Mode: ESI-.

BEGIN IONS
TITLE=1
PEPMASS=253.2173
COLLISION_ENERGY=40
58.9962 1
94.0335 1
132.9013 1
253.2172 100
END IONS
Tentative composition C16H29O2-. This scan alone may not settle the call. Retention 452 s.

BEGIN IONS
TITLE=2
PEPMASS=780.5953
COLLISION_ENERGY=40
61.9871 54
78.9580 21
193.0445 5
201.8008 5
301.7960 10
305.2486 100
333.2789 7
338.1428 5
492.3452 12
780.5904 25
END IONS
Tentative composition C45H83NO7P-. Likely class: Glycerophospholipids. (p = 0.85). Retention 452 s.
Peak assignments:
- 78.9580 O3P-
- 305.2486 C20H33O2-
- 333.2789 C22H37O2-
- 492.3452 C25H51NO6P-
- 780.5904 C45H83NO7P- (precursor)

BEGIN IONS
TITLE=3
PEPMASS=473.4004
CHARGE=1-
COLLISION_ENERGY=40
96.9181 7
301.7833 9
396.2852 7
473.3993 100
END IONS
Tentative composition C31H53O3-. This scan alone may not settle the call. Retention 452 s.

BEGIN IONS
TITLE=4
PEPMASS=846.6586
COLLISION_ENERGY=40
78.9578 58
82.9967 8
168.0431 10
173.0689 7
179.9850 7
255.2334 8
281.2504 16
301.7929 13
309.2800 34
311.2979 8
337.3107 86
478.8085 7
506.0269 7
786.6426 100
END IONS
Composition C47H93NO9P-; not identified further. Retention 452 s.

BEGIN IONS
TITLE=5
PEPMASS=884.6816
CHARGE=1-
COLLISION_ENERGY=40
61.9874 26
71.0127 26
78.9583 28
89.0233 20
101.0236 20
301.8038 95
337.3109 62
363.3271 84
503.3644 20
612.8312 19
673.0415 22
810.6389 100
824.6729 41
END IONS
Tentative composition C50H94NO11-. This scan alone may not settle the call. Retention 451 s.

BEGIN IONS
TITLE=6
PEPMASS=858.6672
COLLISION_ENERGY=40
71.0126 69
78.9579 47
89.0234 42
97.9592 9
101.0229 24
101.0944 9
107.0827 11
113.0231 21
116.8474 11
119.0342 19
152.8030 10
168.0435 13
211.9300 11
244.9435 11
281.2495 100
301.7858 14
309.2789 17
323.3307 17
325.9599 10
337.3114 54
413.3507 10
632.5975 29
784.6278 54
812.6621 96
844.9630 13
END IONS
Tentative composition C48H92NO11-. Retention 452 s.

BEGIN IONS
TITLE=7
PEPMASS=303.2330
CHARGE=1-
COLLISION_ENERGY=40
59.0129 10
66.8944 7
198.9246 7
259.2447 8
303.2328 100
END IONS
Composition C20H31O2-; not identified further. This scan alone may not settle the call. Retention 453 s.

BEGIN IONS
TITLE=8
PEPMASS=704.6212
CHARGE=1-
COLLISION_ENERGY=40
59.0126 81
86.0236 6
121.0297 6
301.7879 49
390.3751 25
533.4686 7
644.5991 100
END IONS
Composition C44H82NO5-; not identified further. Retention 453 s.

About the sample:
Source: Homo sapiens
Instrument: Thermo Q Exactive HF hybrid Orbitrap
Study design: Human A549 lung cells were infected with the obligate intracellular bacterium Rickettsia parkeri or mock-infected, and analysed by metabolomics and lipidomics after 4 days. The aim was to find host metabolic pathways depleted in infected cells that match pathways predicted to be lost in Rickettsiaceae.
Run details: strain: A549; time: 4 days; treatment: mock infection (DMEM only); material: A549 cells
Project: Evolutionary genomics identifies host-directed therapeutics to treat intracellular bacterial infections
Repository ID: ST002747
